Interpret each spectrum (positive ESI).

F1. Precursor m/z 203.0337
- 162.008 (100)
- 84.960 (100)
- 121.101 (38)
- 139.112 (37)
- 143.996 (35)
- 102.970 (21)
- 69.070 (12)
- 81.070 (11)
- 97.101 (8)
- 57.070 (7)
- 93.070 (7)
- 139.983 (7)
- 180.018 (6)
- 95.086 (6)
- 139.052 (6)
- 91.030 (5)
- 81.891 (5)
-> Probably not a sample metabolite as such: calcium adduct ion, CaC5H11N2O4+. Retention 3.7 min.

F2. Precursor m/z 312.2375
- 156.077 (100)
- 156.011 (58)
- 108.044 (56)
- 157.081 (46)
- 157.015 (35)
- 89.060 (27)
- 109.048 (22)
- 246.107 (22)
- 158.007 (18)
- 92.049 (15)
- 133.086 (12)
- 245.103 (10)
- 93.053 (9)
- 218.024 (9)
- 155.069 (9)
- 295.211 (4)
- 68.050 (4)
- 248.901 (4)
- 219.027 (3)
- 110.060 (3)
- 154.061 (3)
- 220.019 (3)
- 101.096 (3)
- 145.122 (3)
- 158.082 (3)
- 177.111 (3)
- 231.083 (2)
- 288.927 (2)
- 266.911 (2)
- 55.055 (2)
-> Composition C14H34NO6+; not identified further. A better scan would help confirm this. Retention 3.6 min.

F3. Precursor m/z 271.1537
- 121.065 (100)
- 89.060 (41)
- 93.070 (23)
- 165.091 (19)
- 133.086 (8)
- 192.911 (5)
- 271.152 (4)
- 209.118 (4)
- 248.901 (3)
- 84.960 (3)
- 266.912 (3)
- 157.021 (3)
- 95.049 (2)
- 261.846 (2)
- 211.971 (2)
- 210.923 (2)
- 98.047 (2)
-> [M+H]+ of C14H22O5, probably 2-[2-[2-(2-phenoxyethoxy)ethoxy]ethoxy]ethanol, OCCOCCOCCOCCOc1ccccc1. Retention 3.6 min.
Chance of each structure for C14H22O5 [M+H]+: 2-[2-[2-(2-phenoxyethoxy)ethoxy]ethoxy]ethanol, OCCOCCOCCOCCOc1ccccc1: 0.76; other: 0.24
Peak assignments: m/z 271.152 precursor; m/z 165.091 C10H13O2+; m/z 133.086 C6H13O3+; m/z 121.065 C8H9O+; m/z 93.070 C7H9+; m/z 89.060 C4H9O2+

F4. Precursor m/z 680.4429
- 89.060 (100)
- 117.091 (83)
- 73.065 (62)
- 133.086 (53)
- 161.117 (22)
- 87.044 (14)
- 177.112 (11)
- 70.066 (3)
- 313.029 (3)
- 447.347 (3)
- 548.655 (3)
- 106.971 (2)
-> Tentatively CCOCCOCCOCCOCCOCCOCCOCCOCCOCCOCCOCCOCCOCCOCCO (C30H62O15, [M+NH4]+). Retention 3.6 min.
Chance of each structure for C30H62O15 [M+NH4]+: CCOCCOCCOCCOCCOCCOCCOCCOCCOCCOCCOCCOCCOCCOCCO: 0.67; other: 0.33
Peak assignments: m/z 177.112 C8H17O4+; m/z 161.117 C8H17O3+; m/z 133.086 C6H13O3+; m/z 117.091 C6H13O2+; m/z 89.060 C4H9O2+; m/z 87.044 C4H7O2+; m/z 73.065 C4H9O+

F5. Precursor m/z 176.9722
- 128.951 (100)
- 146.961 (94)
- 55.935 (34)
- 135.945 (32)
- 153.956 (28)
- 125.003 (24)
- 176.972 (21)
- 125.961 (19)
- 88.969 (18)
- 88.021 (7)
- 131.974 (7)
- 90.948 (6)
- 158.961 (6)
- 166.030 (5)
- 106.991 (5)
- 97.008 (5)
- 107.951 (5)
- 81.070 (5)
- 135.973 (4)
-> Reads as inorganic or metal-containing ion. Retention 3.6 min.

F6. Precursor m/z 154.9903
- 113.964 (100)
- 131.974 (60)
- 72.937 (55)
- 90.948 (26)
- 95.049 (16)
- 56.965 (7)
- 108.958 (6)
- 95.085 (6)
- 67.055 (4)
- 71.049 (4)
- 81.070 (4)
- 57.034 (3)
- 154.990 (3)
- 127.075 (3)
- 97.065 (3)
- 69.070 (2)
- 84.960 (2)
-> Reads as inorganic or metal-containing ion. Retention 3.8 min.

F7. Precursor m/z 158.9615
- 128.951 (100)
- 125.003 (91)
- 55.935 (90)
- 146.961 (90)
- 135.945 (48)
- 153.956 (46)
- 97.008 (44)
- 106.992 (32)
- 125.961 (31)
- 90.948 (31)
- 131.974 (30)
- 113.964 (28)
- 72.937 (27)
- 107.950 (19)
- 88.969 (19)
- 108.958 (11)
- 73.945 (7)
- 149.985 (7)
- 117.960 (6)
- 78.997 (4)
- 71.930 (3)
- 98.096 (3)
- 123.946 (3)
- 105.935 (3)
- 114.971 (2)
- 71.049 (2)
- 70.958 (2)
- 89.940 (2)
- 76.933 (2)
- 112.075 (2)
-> Reads as inorganic or metal-containing ion. Retention 3.6 min.

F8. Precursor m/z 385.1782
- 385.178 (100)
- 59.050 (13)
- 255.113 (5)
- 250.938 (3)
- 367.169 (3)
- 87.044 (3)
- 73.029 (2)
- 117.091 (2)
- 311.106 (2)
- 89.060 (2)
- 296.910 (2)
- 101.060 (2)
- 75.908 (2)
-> Neutral losses: H2O to 367.169. Fragments with one fitting formula: 117.091 C6H13O2+, 101.060 C5H9O2+, 89.060 C4H9O2+, 87.044 C4H7O2+, 73.029 C3H5O2+, 59.050 C3H7O+. Ranked ion formulas (unconfirmed): C18H29N2O5S+ 0.25. Retention 3.7 min.

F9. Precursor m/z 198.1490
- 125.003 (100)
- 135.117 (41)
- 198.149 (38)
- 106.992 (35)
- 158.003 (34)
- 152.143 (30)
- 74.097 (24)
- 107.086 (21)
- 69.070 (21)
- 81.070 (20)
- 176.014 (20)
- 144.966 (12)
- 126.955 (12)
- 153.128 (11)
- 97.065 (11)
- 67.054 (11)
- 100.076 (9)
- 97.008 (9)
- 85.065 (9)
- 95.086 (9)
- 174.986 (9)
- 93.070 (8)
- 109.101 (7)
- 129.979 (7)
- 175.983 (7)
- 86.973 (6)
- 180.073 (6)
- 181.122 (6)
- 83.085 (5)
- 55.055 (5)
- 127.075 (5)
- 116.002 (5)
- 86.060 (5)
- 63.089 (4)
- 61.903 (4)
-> Best ion formula, uncertain: C11H20NO2+. Retention 3.6 min.

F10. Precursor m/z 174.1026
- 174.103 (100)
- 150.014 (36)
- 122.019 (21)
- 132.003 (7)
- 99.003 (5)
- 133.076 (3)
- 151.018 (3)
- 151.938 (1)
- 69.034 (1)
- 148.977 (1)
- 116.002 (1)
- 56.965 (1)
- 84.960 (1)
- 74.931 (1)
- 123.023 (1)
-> Best ion formula, uncertain: C10H12N3+. A better scan would help confirm this. Retention 3.6 min.

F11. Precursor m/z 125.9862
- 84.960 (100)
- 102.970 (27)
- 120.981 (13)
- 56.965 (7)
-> Probably not a sample metabolite as such: calcium adduct ion, CaC3H4NO2+. Retention 3.9 min.

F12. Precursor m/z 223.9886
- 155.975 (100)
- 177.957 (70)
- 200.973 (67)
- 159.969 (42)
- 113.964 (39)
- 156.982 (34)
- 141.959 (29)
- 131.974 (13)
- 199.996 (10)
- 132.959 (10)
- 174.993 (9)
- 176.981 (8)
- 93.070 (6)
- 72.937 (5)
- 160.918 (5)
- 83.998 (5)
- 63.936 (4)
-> Reads as inorganic or metal-containing ion. Retention 3.7 min.

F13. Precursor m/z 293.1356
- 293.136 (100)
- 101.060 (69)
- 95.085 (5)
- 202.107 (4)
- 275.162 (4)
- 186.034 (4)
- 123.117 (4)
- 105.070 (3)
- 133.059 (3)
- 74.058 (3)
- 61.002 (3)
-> Tentatively 2-[2-[2-(2-phenoxyethoxy)ethoxy]ethoxy]ethanol, OCCOCCOCCOCCOc1ccccc1 (C14H22O5, [M+Na]+). Likely class: Phenol ethers. This ion alone may not settle the call. Retention 3.7 min.
Peak assignments: m/z 293.136 precursor; m/z 123.117 C9H15+; m/z 105.070 C8H9+; m/z 101.060 C5H9O2+; m/z 95.085 C7H11+

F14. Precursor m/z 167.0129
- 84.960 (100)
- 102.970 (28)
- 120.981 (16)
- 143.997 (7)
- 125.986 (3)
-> Reads as inorganic or metal-containing ion. Retention 3.7 min.

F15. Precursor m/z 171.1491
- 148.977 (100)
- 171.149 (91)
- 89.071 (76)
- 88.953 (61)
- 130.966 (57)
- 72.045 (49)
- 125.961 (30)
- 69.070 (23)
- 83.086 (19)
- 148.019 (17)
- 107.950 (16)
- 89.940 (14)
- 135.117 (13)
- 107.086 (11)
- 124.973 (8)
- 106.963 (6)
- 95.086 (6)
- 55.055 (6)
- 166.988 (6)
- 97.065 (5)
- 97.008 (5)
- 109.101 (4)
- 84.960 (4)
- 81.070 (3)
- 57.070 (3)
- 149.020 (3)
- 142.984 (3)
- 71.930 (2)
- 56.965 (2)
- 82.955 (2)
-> Best ion formula, uncertain: C9H19N2O+. Much of the strong signal is not assigned to this ion. Retention 3.8 min.

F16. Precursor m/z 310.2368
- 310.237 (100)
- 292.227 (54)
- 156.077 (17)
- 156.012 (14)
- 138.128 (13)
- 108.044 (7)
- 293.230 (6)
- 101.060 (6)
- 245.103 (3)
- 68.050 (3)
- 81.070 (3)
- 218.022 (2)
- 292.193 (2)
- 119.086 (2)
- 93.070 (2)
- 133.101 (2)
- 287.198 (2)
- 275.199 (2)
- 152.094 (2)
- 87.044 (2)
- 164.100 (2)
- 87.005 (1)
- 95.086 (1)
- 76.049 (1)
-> Composition C18H32NO3+; not identified further. A better scan would help confirm this. Retention 3.8 min.
Peak assignments: m/z 310.237 precursor; m/z 292.227 C18H30NO2+; m/z 138.128 C9H16N+; m/z 108.044 C6H6NO+; m/z 101.060 C5H9O2+; m/z 81.070 C6H9+; m/z 68.050 C4H6N+

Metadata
Organism: Homo sapiens
Mass spectrometer: Q Exactive
Preparation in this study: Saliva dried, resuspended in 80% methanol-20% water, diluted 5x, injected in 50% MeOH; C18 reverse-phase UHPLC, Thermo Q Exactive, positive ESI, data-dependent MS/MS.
Extract: 80% methanol
Time: 10:00 h
Material: saliva
Study: SEED - Saliva Dataset
MassIVE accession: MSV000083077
